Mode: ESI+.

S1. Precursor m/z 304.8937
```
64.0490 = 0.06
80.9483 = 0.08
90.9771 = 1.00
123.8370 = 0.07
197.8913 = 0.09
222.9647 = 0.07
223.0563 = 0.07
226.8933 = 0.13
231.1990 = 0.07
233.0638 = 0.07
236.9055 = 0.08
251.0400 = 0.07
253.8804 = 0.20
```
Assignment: Likely inorganic or metal-containing ion. Estimated probability 0.80. Retention 1.4 min.

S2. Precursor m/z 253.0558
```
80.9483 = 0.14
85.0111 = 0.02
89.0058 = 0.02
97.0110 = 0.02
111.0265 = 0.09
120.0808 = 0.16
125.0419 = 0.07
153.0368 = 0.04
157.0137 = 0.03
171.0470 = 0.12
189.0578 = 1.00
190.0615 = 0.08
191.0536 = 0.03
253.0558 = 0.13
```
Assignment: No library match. Candidate ion formulas, none certain: C9H17O4S2+ (score 0.65, explains 72%). Top candidate: [M+H]+ of C9H16O4S2. Under C9H17O4S2+: assigned ions: 189.0578 C8H13O3S+, 171.0470 C8H11O2S+, 125.0419 C7H9S+, 111.0265 C6H7S+. Retention 0.4 min.

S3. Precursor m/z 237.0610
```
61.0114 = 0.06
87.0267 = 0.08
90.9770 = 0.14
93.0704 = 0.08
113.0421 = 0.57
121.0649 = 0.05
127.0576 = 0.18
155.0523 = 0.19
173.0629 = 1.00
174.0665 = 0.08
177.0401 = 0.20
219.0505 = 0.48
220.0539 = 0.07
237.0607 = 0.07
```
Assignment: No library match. Candidate ion formulas, none certain: C9H17O3S2+ (score 0.82, explains 76%). Top candidate: [M+H]+ of C9H16O3S2. Under C9H17O3S2+: fragment formulas: 219.0505 C9H15O2S2+, 177.0401 C7H13OS2+, 173.0629 C8H13O2S+, 155.0523 C8H11OS+, 127.0576 C7H11S+, 121.0649 C8H9O+, 113.0421 C6H9S+, 93.0704 C7H9+, 87.0267 C4H7S+, 61.0114 C2H5S+. Mass differences fit H2O to 219.0505, C2H4O2 to 177.0401. Retention 2.0 min.

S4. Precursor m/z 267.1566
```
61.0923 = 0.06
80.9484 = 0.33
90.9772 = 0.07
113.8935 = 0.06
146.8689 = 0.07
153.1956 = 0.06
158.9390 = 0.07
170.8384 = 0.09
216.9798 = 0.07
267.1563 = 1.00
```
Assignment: Ion formula probably C13H24NaO4+. Another ion of the same compound would help confirm this. Retention 2.8 min.

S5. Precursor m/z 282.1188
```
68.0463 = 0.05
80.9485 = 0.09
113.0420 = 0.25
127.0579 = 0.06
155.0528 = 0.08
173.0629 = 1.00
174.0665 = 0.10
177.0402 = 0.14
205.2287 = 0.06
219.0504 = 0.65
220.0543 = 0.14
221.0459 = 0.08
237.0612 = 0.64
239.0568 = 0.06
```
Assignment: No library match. Candidate ion formulas, none certain: C11H24NO3S2+ (score 0.09, explains 62%). Mass differences fit C2H7N to 237.0612. Retention 2.0 min.

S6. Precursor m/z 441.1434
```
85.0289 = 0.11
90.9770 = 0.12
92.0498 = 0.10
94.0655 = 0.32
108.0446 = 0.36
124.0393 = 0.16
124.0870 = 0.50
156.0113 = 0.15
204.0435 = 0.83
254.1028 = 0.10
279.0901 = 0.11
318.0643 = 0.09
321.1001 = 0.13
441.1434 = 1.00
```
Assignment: Likely Cc1cc(C)nc(NS(=O)(=O)c2ccc(NC3OC(CO)C(O)C(O)C3O)cc2)n1 (C18H24N4O7S, [M+H]+). Estimated probability 0.70. Retention 1.1 min.
Possible structures for C18H24N4O7S [M+H]+ (probability): Cc1cc(C)nc(NS(=O)(=O)c2ccc(NC3OC(CO)C(O)C(O)C3O)cc2)n1, p=0.70; none of these, p=0.30
Annotated peaks: 85.0289 C4H5O2+; 92.0498 C6H6N+; 94.0655 C6H8N+; 108.0446 C6H6NO+; 124.0393 C6H6NO2+; 124.0870 C6H10N3+ (piece *Nc1nc(C)cc(C)n1); 156.0113 C6H6NO2S+; 254.1028 C12H16NO5+ (piece *c1ccc(NC2OC(CO)C(O)C(O)C2O)cc1); 318.0643 C12H16NO7S+ (piece *S(=O)(=O)c1ccc(NC2OC(CO)C(O)C(O)C2O)cc1); 321.1001 C13H21O7S+; 441.1434 C18H25N4O7S+ (precursor)

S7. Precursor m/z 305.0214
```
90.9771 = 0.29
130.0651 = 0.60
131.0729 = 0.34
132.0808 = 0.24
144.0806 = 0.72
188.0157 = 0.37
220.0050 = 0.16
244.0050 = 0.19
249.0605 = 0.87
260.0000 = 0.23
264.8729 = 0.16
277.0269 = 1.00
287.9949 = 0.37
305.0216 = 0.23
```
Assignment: Reads as iron adduct ion (FeC12H13N2O4+). A better scan would help confirm this. Estimated probability 0.69. Retention 1.0 min.

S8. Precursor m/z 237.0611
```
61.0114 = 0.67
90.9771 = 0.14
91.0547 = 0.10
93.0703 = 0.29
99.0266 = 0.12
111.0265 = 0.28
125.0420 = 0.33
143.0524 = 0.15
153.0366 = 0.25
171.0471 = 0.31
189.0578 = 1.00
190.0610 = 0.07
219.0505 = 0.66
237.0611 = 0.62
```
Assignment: Ion formula probably C9H17O3S2+. Estimated probability 0.70. Retention 2.4 min.
Annotated peaks: 61.0114 C2H5S+; 91.0547 C7H7+; 93.0703 C7H9+; 99.0266 C5H7S+; 111.0265 C6H7S+; 125.0420 C7H9S+; 143.0524 C7H11OS+ loss of C2H6O2S; 153.0366 C8H9OS+ loss of CH8O2S; 171.0471 C8H11O2S+ loss of CH6OS; 189.0578 C8H13O3S+ loss of CH4S; 219.0505 C9H15O2S2+ loss of H2O; 237.0611 C9H17O3S2+ (precursor)

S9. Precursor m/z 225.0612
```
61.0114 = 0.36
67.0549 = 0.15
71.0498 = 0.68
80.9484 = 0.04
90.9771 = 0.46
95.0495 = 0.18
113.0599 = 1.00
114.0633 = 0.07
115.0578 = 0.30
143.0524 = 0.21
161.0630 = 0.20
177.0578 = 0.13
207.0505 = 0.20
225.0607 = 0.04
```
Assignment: C8H17O3S2+; most likely C8H16O3S2 as [M+H]+. No structure assigned. Estimated probability 0.73. Retention 2.0 min.
Annotated peaks: 61.0114 C2H5S+; 67.0549 C5H7+; 71.0498 C4H7O+; 95.0495 C6H7O+; 113.0599 C6H9O2+; 115.0578 C6H11S+; 143.0524 C7H11OS+ loss of CH6O2S; 161.0630 C7H13O2S+ loss of CH4OS; 177.0578 C7H13O3S+ loss of CH4S; 207.0505 C8H15O2S2+ loss of H2O; 225.0607 C8H17O3S2+ (precursor)

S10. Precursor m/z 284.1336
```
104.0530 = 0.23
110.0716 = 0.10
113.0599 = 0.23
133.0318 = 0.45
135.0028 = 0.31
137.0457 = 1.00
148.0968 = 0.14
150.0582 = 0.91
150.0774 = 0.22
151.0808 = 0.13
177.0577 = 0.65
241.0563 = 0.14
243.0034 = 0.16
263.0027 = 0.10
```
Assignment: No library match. Formula: undetermined. Small ions: 150.0774 C6H8N5+, 148.0968 C6H14NO3+, 137.0457 C5H5N4O+, 113.0599 C6H9O2+, 110.0716 C5H8N3+. Retention 0.3 min.

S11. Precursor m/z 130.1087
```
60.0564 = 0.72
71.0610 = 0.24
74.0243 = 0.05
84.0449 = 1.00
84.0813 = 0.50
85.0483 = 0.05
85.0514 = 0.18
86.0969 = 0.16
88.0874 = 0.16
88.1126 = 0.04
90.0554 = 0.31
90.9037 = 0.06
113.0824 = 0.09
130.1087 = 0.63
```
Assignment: C4H12N5+; most likely C4H11N5 as [M+H]+. No structure assigned. Retention 0.3 min.

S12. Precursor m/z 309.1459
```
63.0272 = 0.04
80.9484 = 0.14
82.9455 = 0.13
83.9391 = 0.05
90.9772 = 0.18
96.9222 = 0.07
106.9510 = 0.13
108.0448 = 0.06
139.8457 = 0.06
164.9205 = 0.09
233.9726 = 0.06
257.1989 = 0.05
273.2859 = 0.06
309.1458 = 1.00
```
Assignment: Composition C18H22NaO3+; not identified further. Another ion of the same compound would help confirm this. Retention 4.0 min.

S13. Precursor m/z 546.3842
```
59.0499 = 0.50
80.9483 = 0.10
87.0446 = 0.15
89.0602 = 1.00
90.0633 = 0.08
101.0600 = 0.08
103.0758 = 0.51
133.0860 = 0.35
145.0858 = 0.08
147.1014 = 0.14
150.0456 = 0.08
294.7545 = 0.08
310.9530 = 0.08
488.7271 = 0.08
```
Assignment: Ion formula probably C25H56NO11+. Estimated probability 0.61. Retention 3.3 min.
Possible structures for C25H52O11 [M+NH4]+ (probability): CCCCOCCOCCOCCOCCOCCOCCOCCOCCOCCOCCOC, p=0.24; none of these, p=0.76
Annotated peaks: 59.0499 C3H7O+; 87.0446 C4H7O2+; 89.0602 C4H9O2+; 101.0600 C5H9O2+; 103.0758 C5H11O2+; 133.0860 C6H13O3+; 145.0858 C7H13O3+; 147.1014 C7H15O3+

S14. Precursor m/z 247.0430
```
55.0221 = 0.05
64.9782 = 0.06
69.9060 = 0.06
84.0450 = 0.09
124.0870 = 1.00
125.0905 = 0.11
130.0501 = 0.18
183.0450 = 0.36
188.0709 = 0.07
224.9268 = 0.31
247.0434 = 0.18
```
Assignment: Ion formula probably C8H16NaO3S2+. Another ion of the same compound would help confirm this. Retention 2.0 min.

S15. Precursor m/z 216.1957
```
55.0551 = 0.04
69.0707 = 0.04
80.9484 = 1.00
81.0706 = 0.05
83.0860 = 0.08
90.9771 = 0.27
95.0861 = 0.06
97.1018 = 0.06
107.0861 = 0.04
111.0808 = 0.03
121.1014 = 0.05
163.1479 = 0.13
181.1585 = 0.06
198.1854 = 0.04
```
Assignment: Composition C12H26NO2+; not identified further. Some main peaks are unassigned, so the spectrum may be mixed. Retention 3.6 min.

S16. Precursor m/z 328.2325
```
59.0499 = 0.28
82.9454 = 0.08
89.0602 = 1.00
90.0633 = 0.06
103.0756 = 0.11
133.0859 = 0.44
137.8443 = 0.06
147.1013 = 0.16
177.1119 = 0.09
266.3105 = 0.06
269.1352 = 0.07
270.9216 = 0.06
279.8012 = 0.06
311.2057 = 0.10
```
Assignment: Tentatively COCCOCCOCCOCCOCCOCCOC (C14H30O7, [M+NH4]+). Estimated probability 0.58. Retention 2.5 min.
Possible structures for C14H30O7 [M+NH4]+ (probability): COCCOCCOCCOCCOCCOCCOC, p=0.58; none of these, p=0.42
Annotated peaks: 59.0499 C3H7O+; 89.0602 C4H9O2+; 103.0756 C5H11O2+; 133.0859 C6H13O3+; 147.1013 C7H15O3+; 177.1119 C8H17O4+; 311.2057 C14H31O7+ loss of NH3

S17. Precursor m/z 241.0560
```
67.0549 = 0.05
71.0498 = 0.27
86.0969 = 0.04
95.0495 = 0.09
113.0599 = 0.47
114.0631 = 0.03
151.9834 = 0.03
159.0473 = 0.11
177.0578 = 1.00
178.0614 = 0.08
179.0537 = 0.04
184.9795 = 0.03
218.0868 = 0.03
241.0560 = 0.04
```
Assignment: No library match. Candidate ion formulas, none certain: C8H17O4S2+ (score 0.58, explains 48%). Top candidate: [M+H]+ of C8H16O4S2. Under C8H17O4S2+: assigned ions: 177.0578 C7H13O3S+, 159.0473 C7H11O2S+, 113.0599 C6H9O2+, 95.0495 C6H7O+, 71.0498 C4H7O+, 67.0549 C5H7+. Retention 0.4 min.

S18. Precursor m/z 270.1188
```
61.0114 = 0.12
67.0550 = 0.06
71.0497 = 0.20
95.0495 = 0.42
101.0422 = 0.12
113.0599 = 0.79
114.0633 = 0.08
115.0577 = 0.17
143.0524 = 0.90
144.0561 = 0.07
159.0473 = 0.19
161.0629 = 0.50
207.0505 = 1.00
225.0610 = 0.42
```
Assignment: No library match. Candidate ion formulas, none certain: C10H24NO3S2+ (score 0.11, explains 70%). Mass differences fit C2H7N to 225.0610. Retention 2.1 min.

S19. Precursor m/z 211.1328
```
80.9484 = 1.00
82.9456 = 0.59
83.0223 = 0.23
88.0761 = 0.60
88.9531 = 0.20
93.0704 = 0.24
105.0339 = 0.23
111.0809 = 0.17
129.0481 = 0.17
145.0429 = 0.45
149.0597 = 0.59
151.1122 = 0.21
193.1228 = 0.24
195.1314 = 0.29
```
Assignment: Ion formula probably C12H19O3+. A better scan would help confirm this. Some main peaks are unassigned, so the spectrum may be mixed. Retention 3.2 min.

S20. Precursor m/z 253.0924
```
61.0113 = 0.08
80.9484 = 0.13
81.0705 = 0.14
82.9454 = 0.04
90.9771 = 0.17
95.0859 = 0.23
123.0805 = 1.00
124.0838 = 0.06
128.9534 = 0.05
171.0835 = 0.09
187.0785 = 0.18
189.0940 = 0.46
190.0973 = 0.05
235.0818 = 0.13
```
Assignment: Ion formula probably C10H21O3S2+. Estimated probability 0.51. Retention 2.8 min.
Annotated peaks: 61.0113 C2H5S+; 81.0705 C6H9+; 95.0859 C7H11+; 123.0805 C8H11O+; 171.0835 C9H15OS+ loss of CH6O2S; 187.0785 C9H15O2S+ loss of CH6OS; 189.0940 C9H17O2S+ loss of CH4OS; 235.0818 C10H19O2S2+ loss of H2O

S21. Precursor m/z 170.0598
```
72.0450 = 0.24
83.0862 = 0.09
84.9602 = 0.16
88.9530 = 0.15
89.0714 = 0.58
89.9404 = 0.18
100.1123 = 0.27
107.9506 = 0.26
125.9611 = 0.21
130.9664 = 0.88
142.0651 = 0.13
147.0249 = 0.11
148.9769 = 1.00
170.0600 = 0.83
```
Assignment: Composition C11H8NO+; not identified further. Another ion of the same compound would help confirm this. Some main peaks are unassigned, so the spectrum may be mixed. Retention 1.0 min.

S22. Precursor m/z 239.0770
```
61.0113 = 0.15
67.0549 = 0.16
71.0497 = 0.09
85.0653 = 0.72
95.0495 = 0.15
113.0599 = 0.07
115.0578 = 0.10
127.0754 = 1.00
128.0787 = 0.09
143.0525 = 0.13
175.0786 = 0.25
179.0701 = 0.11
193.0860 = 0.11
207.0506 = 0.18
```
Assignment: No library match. Candidate ion formulas, none certain: C9H19O3S2+ (score 0.55, explains 64%). Top candidate: [M+H]+ of C9H18O3S2. Under C9H19O3S2+: fragments: 207.0506 C8H15O2S2+, 175.0786 C8H15O2S+, 143.0525 C7H11OS+, 127.0754 C7H11O2+, 115.0578 C6H11S+, 113.0599 C6H9O2+, 95.0495 C6H7O+, 85.0653 C5H9O+, 71.0497 C4H7O+, 67.0549 C5H7+, 61.0113 C2H5S+. Mass differences fit CH4O to 207.0506. Retention 2.7 min.

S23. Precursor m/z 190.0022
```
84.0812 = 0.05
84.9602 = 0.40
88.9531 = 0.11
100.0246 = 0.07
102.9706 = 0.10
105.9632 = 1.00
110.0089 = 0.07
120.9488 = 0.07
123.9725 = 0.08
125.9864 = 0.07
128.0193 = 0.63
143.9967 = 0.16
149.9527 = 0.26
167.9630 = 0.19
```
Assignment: Likely inorganic or metal-containing ion. Estimated probability 0.80. Retention 0.2 min.

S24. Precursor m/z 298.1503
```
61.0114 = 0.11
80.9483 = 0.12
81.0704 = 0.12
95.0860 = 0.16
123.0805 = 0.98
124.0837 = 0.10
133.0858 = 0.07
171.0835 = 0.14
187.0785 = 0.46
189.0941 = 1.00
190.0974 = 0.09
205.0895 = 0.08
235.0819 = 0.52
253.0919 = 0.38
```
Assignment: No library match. Formula: undetermined. Mass differences fit C2H7N to 253.0919. Small ions: 133.0858 C6H13O3+, 95.0860 C7H11+. Retention 2.8 min.

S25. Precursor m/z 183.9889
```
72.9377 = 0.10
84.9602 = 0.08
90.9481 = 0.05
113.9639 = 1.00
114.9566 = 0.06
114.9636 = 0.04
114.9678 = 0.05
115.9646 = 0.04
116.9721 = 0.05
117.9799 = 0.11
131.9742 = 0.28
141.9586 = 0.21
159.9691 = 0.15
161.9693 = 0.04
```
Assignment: Likely inorganic or metal-containing ion. Estimated probability 0.80. Retention 1.0 min.

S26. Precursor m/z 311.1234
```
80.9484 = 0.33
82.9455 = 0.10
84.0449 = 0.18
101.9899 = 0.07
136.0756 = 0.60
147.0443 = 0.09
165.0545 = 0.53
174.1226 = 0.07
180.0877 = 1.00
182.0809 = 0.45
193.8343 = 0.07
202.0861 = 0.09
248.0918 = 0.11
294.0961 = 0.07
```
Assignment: Likely Glutamyltyrosine, NC(CCC(=O)NC(Cc1ccc(O)cc1)C(=O)O)C(=O)O (C14H18N2O6, [M+H]+). Estimated probability 0.89. Retention 0.6 min.
Possible structures for C14H18N2O6 [M+H]+ (probability): Glutamyltyrosine, NC(CCC(=O)NC(Cc1ccc(O)cc1)C(=O)O)C(=O)O, p=0.89; none of these, p=0.11
Annotated peaks: 84.0449 C4H6NO+; 136.0756 C8H10NO+ tyrosine immonium; 147.0443 C9H7O2+; 165.0545 C9H9O3+ (piece *C(Cc1ccc(O)cc1)C(=O)O); 182.0809 C9H12NO3+ (piece *NC(Cc1ccc(O)cc1)C(=O)O); 202.0861 C12H12NO2+; 248.0918 C13H14NO4+ loss of CH5NO2

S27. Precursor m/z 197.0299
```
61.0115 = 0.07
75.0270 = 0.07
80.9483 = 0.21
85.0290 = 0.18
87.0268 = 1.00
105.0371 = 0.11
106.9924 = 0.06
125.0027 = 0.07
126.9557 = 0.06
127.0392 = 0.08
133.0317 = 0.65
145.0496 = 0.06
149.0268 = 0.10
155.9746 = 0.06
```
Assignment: C6H13O3S2+; most likely C6H12O3S2 as [M+H]+. No structure assigned. Estimated probability 0.85. Retention 0.6 min.
Annotated peaks: 61.0115 C2H5S+; 75.0270 C3H7S+; 85.0290 C4H5O2+; 87.0268 C4H7S+; 105.0371 C4H9OS+ loss of C2H4O2S; 133.0317 C5H9O2S+ loss of CH4OS; 149.0268 C5H9O3S+ loss of CH4S

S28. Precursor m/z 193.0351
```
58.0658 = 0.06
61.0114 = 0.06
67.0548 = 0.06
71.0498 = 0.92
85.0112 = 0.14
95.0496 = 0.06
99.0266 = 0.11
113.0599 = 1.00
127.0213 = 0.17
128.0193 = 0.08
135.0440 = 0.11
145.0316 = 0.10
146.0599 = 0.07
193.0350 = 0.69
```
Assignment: Ion formula probably C7H13O2S2+. Estimated probability 0.66. Retention 2.4 min.
Possible structures for C7H12O2S2 [M+H]+ (probability): 2-[1-[(methyldisulfanyl)methyl]cyclopropyl]acetic acid, CSSCC1(CC(=O)O)CC1, p=0.14; none of these, p=0.86
Annotated peaks: 61.0114 C2H5S+; 67.0548 C5H7+; 71.0498 C4H7O+; 85.0112 C4H5S+; 95.0496 C6H7O+ loss of CH6OS2; 99.0266 C5H7S+ loss of C2H6O2S; 113.0599 C6H9O2+ loss of CH4S2; 127.0213 C6H7OS+ loss of CH6OS; 145.0316 C6H9O2S+ loss of CH4S; 193.0350 C7H13O2S2+ (precursor)

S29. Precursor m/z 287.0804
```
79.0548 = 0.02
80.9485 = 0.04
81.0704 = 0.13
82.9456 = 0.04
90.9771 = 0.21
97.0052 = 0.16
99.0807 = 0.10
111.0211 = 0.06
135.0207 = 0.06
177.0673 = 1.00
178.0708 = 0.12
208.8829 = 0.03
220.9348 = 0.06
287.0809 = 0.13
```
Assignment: Likely CCC1(COP(C)(=O)OC)COP(C)(=O)OC1 (C9H20O6P2, [M+H]+). Estimated probability 0.76. Retention 2.1 min.
Possible structures for C9H20O6P2 [M+H]+ (probability): CCC1(COP(C)(=O)OC)COP(C)(=O)OC1, p=0.76; none of these, p=0.24
Annotated peaks: 81.0704 C6H9+; 97.0052 CH6O3P+; 99.0807 C6H11O+; 111.0211 C2H8O3P+; 135.0207 C4H8O3P+; 177.0673 C7H14O3P+ (piece *CC1(CC)COP(C)(=O)OC1); 287.0809 C9H21O6P2+ (precursor)

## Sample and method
Organism: Homo sapiens
Acquired on: Q Exactive
Material: blood plasma
Study: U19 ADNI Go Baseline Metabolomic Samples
